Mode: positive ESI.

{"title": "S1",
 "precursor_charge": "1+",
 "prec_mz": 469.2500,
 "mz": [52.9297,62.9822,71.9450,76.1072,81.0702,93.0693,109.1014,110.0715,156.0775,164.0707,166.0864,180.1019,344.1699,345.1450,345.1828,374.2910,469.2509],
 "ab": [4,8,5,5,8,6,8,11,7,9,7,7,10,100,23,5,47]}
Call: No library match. Formula: undetermined. Small ions: 110.0715 C5H8N3+, 109.1014 C8H13+, 93.0693 C7H9+, 81.0702 C6H9+. Eluted at 3.8 min.

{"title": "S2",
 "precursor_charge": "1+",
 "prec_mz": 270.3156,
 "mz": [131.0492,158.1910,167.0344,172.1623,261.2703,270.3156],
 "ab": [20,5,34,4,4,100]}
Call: Ion formula probably C18H40N+. Eluted at 6.0 min.

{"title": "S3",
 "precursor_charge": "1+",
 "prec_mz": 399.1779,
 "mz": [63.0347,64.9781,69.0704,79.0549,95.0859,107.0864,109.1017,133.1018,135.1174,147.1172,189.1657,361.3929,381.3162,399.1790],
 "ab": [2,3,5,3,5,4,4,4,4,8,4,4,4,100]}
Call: Ion formula probably C21H28NaO6+. Eluted at 5.9 min.
Annotated peaks: 69.0704 C5H9+; 79.0549 C6H7+; 95.0859 C7H11+; 107.0864 C8H11+; 109.1017 C8H13+; 133.1018 C10H13+; 135.1174 C10H15+; 147.1172 C11H15+; 399.1790 C21H28NaO6+ precursor

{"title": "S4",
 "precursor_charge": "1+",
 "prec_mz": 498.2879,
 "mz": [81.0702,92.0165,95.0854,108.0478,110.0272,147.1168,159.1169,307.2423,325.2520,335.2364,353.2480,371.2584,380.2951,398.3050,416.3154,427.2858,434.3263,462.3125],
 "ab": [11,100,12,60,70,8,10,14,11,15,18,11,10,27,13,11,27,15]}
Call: Ion formula probably C26H44NO6S+. Class: Steroids and steroid derivatives. Eluted at 3.9 min.
Annotated peaks: 81.0702 C6H9+; 92.0165 C2H6NOS+; 95.0854 C7H11+; 108.0478 C3H10NOS+; 110.0272 C2H8NO2S+; 147.1168 C11H15+; 159.1169 C12H15+; 307.2423 C23H31+ loss of C3H13NO6S; 325.2520 C23H33O+ loss of C3H11NO5S; 335.2364 C24H31O+ loss of C2H13NO5S; 353.2480 C24H33O2+ loss of C2H11NO4S; 371.2584 C24H35O3+ loss of C2H9NO3S; 398.3050 C26H40NO2+ loss of H4O4S; 416.3154 C26H42NO3+ loss of H2O3S; 434.3263 C26H44NO4+ loss of O2S

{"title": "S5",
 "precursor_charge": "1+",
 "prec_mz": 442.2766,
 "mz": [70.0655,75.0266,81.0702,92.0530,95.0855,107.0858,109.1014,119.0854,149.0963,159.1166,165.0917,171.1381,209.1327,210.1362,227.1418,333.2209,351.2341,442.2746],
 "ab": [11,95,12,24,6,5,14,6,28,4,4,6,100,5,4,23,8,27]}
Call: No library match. Candidate ion formulas, none certain: C27H40NO2S+, score 0.90. If C27H40NO2S+: fragment formulas: 351.2341 C21H35O2S+, 333.2209 C24H29O+, 209.1327 C16H17+, 171.1381 C10H19O2+, 165.0917 C10H13O2+, 159.1166 C12H15+, 149.0963 C10H13O+, 119.0854 C9H11+, 109.1014 C8H13+, 107.0858 C8H11+, 95.0855 C7H11+, 92.0530 C3H10NS+, 81.0702 C6H9+, 75.0266 C3H7S+, 70.0655 C4H8N+. Eluted at 5.3 min.

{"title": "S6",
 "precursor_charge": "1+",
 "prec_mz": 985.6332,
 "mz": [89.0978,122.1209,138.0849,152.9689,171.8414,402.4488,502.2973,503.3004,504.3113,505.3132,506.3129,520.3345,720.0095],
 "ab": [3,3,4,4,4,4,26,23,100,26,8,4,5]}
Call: Ion formula probably C54H94N2NaO8S2+. This ion alone may not settle the call. Eluted at 4.9 min.

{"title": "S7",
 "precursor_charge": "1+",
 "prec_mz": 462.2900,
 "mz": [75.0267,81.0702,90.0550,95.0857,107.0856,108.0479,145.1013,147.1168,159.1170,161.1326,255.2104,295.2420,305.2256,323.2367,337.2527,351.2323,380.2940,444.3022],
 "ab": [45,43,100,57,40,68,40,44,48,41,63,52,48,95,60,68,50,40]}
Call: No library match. Formula: undetermined. Small ions: 161.1326 C12H17+, 159.1170 C12H15+, 147.1168 C11H15+, 145.1013 C11H13+, 107.0856 C8H11+, 95.0857 C7H11+, 90.0550 C3H8NO2+, 81.0702 C6H9+. Eluted at 4.3 min.

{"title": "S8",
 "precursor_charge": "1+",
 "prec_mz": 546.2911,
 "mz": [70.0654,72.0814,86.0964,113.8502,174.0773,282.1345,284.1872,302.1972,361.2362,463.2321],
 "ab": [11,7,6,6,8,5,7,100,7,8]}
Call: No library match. Candidate ion formulas, none certain: C26H44NO11+, score 0.87. If C26H44NO11+: peaks explained: 463.2321 C25H35O8+, 361.2362 C22H33O4+, 302.1972 C15H28NO5+, 284.1872 C15H26NO4+, 282.1345 C14H20NO5+. Eluted at 3.8 min.

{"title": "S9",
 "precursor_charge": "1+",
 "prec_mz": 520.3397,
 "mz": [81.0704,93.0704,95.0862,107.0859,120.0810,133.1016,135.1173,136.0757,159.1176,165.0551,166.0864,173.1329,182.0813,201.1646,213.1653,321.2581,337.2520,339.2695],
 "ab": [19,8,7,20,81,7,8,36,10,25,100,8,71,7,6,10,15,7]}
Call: Ion C33H46NO4+, likely [M+H-2H2O]+ of C33H49NO6; structure open. Class: Steroids and steroid derivatives. Eluted at 4.8 min.
Annotated peaks: 81.0704 C6H9+; 93.0704 C7H9+; 95.0862 C7H11+; 107.0859 C8H11+; 120.0810 C8H10N+; 133.1016 C10H13+; 135.1173 C10H15+; 136.0757 C8H10NO+; 159.1176 C12H15+; 165.0551 C9H9O3+; 166.0864 C9H12NO2+; 173.1329 C13H17+; 182.0813 C9H12NO3+; 201.1646 C15H21+; 321.2581 C24H33+ loss of C9H13NO4; 337.2520 C24H33O+ loss of C9H13NO3; 339.2695 C24H35O+ loss of C9H11NO3
Ranked candidates for C33H49NO6 [M+H-2H2O]+: Tyr-HDCA, CC(CCC(=O)NC(Cc1ccc(O)cc1)C(=O)O)C1CCC2C3CC(O)C4CC(O)CCC4(C)C3CCC12C (in silico) 0.16; not listed 0.84

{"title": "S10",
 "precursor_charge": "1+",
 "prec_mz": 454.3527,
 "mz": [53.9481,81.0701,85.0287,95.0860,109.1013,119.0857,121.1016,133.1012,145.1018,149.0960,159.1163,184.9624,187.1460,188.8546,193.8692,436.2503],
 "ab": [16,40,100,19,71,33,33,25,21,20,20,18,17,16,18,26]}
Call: Ion formula probably C26H48NO5+. Eluted at 5.0 min.
Annotated peaks: 81.0701 C6H9+; 85.0287 C4H5O2+; 95.0860 C7H11+; 109.1013 C8H13+; 119.0857 C9H11+; 121.1016 C9H13+; 133.1012 C10H13+; 145.1018 C11H13+; 149.0960 C10H13O+; 159.1163 C12H15+
Ranked candidates for C26H44O5 [M+NH4]+: CCC1C(O)C2C3CCC(C(C)CCC(=O)O)C3(C)CC(O)C2C2(C)CCC(O)CC12 0.09; Xestin A, CC=CC=CCCCCCCCCCCCCCC1(OC)C=CC(CC(=O)OC)OO1 0.06; not listed 0.85

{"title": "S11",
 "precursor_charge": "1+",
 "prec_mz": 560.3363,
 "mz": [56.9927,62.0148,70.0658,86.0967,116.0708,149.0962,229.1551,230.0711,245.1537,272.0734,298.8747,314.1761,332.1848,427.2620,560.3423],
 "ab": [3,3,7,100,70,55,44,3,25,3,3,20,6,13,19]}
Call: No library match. Formula: undetermined. Small ions: 149.0962 C10H13O+, 116.0708 C5H10NO2+, 86.0967 C5H12N+, 70.0658 C4H8N+. Eluted at 5.5 min.

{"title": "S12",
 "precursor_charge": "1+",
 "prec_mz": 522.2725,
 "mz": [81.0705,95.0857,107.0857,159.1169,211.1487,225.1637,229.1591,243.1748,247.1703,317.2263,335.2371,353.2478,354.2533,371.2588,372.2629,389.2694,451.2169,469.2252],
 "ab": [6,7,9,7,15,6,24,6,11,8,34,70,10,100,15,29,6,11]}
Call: Ion C24H44NO9S+, likely [M+NH4]+ of C24H40O9S; structure open. Eluted at 4.2 min.

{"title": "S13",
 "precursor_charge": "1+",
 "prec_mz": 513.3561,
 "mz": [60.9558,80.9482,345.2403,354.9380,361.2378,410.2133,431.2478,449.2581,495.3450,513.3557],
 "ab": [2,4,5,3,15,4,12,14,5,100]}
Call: Ion formula probably C30H50NaO5+. This scan alone may not settle the call. Eluted at 5.8 min.

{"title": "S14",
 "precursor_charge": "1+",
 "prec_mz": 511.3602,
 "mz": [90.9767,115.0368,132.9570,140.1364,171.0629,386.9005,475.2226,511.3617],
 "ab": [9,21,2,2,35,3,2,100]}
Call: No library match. Candidate ion formulas, none certain: C27H52NaO7+, score 0.10. Eluted at 7.9 min.

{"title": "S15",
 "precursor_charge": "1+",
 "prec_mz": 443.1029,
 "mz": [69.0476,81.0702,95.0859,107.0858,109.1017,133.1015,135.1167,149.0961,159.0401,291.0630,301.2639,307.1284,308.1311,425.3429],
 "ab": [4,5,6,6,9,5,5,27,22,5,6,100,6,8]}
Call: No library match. Formula: undetermined. Small ions: 149.0961 C10H13O+, 133.1015 C10H13+, 109.1017 C8H13+, 107.0858 C8H11+, 95.0859 C7H11+, 81.0702 C6H9+. Eluted at 5.9 min.

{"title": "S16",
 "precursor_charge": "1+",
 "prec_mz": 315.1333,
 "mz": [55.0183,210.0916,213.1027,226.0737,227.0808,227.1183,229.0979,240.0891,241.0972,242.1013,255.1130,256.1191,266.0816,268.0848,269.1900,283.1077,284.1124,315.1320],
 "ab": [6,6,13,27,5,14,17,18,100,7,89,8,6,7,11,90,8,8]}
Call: Ion C17H19N2O4+, likely [M+H]+ of C17H18N2O4; structure open. Eluted at 4.1 min.
Annotated peaks: 55.0183 C3H3O+; 210.0916 C14H12NO+ loss of C3H7NO3; 213.1027 C13H13N2O+ loss of C4H6O3; 226.0737 C13H10N2O2+•; 227.0808 C13H11N2O2+ loss of C4H8O2; 227.1183 C14H15N2O+ loss of C3H4O3; 229.0979 C13H13N2O2+ loss of C4H6O2; 240.0891 C14H12N2O2+•; 241.0972 C14H13N2O2+ loss of C3H6O2; 255.1130 C15H15N2O2+ loss of C2H4O2; 266.0816 C16H12NO3+ loss of CH7NO; 283.1077 C16H15N2O3+ loss of CH4O; 315.1320 C17H19N2O4+ precursor

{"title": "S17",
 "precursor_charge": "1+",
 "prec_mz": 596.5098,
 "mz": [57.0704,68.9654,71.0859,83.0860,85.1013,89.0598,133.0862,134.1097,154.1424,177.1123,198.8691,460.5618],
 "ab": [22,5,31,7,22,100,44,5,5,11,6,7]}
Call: Ion C32H70NO8+, likely [M+NH4]+ of C32H66O8; structure open. Class: Organooxygen compounds. Eluted at 9.2 min.
Annotated peaks: 57.0704 C4H9+; 71.0859 C5H11+; 83.0860 C6H11+; 85.1013 C6H13+
Ranked candidates for C32H66O8 [M+NH4]+: CCCCCCCCCCCCCCCCCCOCCOCCOCCOCCOCCOCCOCCO 0.49; not listed 0.51

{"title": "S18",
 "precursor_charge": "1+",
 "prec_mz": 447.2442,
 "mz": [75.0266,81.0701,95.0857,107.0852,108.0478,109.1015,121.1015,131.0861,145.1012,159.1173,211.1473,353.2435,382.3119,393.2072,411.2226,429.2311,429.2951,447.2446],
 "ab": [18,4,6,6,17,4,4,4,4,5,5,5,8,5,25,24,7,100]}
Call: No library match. Formula: undetermined. Mass differences fit 2 H2O to 411.2226. Small ions: 159.1173 C12H15+, 145.1012 C11H13+, 131.0861 C10H11+, 121.1015 C9H13+, 109.1015 C8H13+, 107.0852 C8H11+, 95.0857 C7H11+, 81.0701 C6H9+. Eluted at 4.9 min.

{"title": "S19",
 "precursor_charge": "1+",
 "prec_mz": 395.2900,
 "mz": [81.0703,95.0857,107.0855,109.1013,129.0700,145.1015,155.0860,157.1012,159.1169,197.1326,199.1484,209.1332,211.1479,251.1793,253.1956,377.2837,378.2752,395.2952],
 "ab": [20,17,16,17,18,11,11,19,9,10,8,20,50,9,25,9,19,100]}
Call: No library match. Formula: undetermined. Small ions: 159.1169 C12H15+, 157.1012 C12H13+, 155.0860 C12H11+, 145.1015 C11H13+, 129.0700 C10H9+, 109.1013 C8H13+, 107.0855 C8H11+, 95.0857 C7H11+, 81.0703 C6H9+. Eluted at 4.2 min.

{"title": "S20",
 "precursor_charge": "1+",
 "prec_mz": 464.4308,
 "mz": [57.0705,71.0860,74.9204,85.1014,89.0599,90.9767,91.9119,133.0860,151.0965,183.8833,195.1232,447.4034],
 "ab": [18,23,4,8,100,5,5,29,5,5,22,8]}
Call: Tentatively 2-[2-[2-(2-octadecoxyethoxy)ethoxy]ethoxy]ethanol, CCCCCCCCCCCCCCCCCCOCCOCCOCCOCCO or a related isomer (C26H54O5, [M+NH4]+). Class: Organooxygen compounds. Eluted at 9.2 min.
Annotated peaks: 57.0705 C4H9+; 71.0860 C5H11+; 85.1014 C6H13+; 151.0965 C6H15O4+; 195.1232 C8H19O5+; 447.4034 C26H55O5+ loss of NH3
Ranked candidates for C26H54O5 [M+NH4]+: 2-[2-[2-(2-octadecoxyethoxy)ethoxy]ethoxy]ethanol, CCCCCCCCCCCCCCCCCCOCCOCCOCCOCCO 0.67; not listed 0.33

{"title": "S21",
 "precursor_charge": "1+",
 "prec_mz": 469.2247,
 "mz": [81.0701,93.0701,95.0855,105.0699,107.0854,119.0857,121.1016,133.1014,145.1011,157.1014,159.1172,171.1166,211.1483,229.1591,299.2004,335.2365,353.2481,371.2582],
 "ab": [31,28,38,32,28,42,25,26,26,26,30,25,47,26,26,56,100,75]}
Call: Ion formula probably C24H37O7S+. Eluted at 4.2 min.
Annotated peaks: 81.0701 C6H9+; 93.0701 C7H9+; 95.0855 C7H11+; 105.0699 C8H9+; 107.0854 C8H11+; 119.0857 C9H11+; 121.1016 C9H13+; 133.1014 C10H13+; 145.1011 C11H13+; 157.1014 C12H13+; 159.1172 C12H15+; 171.1166 C13H15+; 211.1483 C16H19+; 229.1591 C16H21O+; 299.2004 C20H27O2+ loss of C4H10O5S; 371.2582 C24H35O3+ loss of H2O4S
Ranked candidates for C24H38O8S [M+H-H2O]+: CC(CCC(=O)O)C1CCC2C3C(OS(=O)(=O)O)CC4CC(=O)CCC4(C)C3CC(O)C12C 0.48; not listed 0.52

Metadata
Organism or sample type: Rattus norvegicus
MS platform: Q Exactive
Preparation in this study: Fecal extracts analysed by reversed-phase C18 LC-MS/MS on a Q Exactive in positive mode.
Treatment: control diet
Material: feces
Setting: chronic disruption of rhythms
Project: ONR Primary - Rat - fecal
